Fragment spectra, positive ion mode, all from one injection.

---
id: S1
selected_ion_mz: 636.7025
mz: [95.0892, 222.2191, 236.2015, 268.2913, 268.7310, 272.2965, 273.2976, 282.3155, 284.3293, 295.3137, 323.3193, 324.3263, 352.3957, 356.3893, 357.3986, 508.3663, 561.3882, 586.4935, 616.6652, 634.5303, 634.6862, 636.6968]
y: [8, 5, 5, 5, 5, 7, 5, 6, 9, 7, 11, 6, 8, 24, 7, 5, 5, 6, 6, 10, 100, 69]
Tentative formulas, best first: C43H90NO+ (score 0.60, explains 50%). Assuming C43H90NO+: peaks explained: 356.3893 C23H50NO+, 352.3957 C24H50N+, 282.3155 C19H40N+, 272.2965 C17H38NO+. Eluted at 680 s.

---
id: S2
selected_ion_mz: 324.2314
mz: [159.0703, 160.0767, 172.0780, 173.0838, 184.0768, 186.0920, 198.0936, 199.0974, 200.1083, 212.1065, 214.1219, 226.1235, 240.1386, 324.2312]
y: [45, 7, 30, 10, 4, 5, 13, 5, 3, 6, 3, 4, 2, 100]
Tentative composition C22H30NO+. Estimated probability 0.67. Eluted at 360 s.
Peak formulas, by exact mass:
324.2312 precursor
240.1386 C16H18NO+ (loss of C6H12)
226.1235 C15H16NO+ (loss of C7H14)
212.1065 C14H14NO+
200.1083 C13H14NO+
198.0936 C13H12NO+
186.0920 C12H12NO+
184.0768 C12H10NO+
172.0780 C11H10NO+
160.0767 C10H10NO+

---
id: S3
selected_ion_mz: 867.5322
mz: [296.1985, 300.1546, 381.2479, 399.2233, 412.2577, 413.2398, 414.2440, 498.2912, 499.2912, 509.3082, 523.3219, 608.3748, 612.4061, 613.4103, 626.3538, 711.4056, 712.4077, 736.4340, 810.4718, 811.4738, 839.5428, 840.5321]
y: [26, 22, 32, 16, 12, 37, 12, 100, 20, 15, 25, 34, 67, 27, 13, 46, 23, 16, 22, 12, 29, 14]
Precursor loses CO to 839.5428, C4H8 to 811.4738. Eluted at 370 s.

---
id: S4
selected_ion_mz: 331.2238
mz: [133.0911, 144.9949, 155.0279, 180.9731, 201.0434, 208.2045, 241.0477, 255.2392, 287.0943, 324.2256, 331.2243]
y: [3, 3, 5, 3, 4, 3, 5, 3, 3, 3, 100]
Tentative composition C19H32NaO3+. Another ion of the same compound would help confirm this. Eluted at 423 s.

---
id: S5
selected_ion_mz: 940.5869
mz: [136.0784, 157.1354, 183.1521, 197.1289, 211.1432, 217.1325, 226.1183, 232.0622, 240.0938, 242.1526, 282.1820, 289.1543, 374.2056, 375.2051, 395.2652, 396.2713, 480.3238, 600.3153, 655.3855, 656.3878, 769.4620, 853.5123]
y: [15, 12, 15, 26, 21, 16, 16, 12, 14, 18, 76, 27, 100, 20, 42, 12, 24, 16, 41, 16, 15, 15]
By mass alone: 157.1354 C8H17N2O+. Eluted at 340 s.

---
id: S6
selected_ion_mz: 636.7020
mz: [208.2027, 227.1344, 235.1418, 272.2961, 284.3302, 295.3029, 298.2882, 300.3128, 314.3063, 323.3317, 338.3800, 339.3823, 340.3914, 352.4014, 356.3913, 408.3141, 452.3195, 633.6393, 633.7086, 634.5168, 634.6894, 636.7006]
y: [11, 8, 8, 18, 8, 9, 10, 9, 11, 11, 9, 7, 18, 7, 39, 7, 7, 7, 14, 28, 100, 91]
Tentative composition C43H90NO+. Eluted at 721 s.

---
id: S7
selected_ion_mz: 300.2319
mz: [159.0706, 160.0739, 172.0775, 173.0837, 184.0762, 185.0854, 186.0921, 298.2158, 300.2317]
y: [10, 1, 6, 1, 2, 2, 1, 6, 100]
Composition C20H30NO+; not identified further. Eluted at 368 s.

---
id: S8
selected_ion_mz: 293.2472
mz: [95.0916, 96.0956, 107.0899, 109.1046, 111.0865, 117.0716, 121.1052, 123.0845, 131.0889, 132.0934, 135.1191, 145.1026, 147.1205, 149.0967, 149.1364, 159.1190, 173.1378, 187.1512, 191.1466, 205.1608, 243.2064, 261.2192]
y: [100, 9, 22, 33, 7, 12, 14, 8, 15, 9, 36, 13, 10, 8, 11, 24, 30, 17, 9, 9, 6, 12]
Tentative composition C19H33O2+. Some main peaks are unassigned, so the spectrum may be mixed. Eluted at 413 s.

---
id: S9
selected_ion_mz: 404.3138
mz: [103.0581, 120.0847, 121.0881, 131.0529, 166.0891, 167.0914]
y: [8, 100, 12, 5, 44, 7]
Tentative composition C23H43NNaO3+. Another ion of the same compound would help confirm this. Some main peaks are unassigned, so the spectrum may be mixed. Eluted at 455 s.

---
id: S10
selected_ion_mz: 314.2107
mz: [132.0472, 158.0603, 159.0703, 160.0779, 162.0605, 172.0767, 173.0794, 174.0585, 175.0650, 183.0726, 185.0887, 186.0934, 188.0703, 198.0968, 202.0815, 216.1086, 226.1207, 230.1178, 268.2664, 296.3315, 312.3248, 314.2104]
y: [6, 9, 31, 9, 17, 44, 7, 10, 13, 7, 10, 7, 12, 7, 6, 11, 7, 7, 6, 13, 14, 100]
Tentative composition C20H28NO2+. Another ion of the same compound would help confirm this. Eluted at 346 s.

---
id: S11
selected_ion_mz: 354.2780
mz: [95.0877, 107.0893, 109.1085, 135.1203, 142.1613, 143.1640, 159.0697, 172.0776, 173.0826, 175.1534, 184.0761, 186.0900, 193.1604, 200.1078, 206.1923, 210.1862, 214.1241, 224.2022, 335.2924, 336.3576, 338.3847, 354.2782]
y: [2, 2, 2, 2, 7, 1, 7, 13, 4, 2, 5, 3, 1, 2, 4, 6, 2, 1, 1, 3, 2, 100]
No annotation. Eluted at 417 s.

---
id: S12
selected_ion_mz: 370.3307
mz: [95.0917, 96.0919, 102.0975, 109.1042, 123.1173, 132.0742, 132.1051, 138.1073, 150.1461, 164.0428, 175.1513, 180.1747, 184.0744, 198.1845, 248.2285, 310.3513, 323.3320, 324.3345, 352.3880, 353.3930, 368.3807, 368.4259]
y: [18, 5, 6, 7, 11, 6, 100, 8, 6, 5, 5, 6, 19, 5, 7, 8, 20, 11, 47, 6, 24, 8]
Composition C22H44NO3+; not identified further. Some main peaks are unassigned, so the spectrum may be mixed. Eluted at 457 s.

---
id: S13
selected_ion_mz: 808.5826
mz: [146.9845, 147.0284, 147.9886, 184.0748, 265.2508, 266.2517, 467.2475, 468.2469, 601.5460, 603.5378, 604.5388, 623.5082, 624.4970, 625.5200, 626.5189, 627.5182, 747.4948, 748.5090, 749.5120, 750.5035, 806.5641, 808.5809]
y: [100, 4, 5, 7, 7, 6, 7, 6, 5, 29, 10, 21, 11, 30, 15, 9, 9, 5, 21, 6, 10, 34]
Likely the lipid PC 38:5 (C46H82NO8P, [M+H]+). Estimated probability 0.74. Eluted at 621 s.
Peak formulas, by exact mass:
808.5809 precursor
749.5120 C43H74O8P+ (loss of C3H9N)
603.5378 C39H71O4+
184.0748 C5H15NO4P+
147.0284 C5H7O5+
146.9845 C4H4O4P+

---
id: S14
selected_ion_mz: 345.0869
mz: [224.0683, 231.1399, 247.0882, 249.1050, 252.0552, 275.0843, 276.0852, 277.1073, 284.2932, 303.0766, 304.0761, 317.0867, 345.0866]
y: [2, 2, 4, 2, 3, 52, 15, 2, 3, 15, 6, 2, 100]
Tentative composition C20H13N2O4+. Estimated probability 0.61. Eluted at 334 s.
Peak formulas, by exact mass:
345.0866 precursor
303.0766 C18H11N2O3+ (loss of C2H2O)
275.0843 C17H11N2O2+ (loss of C3H2O2)
247.0882 C16H11N2O+ (loss of C4H2O3)

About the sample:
Organism or sample type: Trachymyrmex septentrionalis
Instrument: impact
Extract: dichloromethane-methanol 2:1
Treatment: control (PBS)
Data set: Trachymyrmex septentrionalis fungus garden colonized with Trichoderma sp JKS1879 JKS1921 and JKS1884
